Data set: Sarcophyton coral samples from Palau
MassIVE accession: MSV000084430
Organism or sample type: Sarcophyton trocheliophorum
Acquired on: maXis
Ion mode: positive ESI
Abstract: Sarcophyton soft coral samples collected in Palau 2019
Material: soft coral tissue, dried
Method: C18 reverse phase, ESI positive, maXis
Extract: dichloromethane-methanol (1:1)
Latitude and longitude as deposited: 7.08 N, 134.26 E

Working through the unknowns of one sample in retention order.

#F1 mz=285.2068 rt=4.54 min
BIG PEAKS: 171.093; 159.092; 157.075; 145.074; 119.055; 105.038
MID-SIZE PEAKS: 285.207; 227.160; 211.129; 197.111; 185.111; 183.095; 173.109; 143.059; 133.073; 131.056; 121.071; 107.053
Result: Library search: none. Formula: undetermined.

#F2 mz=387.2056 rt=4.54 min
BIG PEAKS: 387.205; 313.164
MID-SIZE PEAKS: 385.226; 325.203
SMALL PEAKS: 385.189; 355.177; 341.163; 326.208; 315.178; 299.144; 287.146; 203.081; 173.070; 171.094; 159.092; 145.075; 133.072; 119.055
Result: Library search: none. Formula: undetermined. Losses from the precursor: C2H6O to 341.163.

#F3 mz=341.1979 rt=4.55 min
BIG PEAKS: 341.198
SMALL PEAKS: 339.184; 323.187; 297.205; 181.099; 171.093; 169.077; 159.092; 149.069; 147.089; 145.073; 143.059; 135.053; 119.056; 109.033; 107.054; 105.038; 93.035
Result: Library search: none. Formula: undetermined. Losses from the precursor: H2O to 323.187. Small ions: 169.077 C11H9N2+.
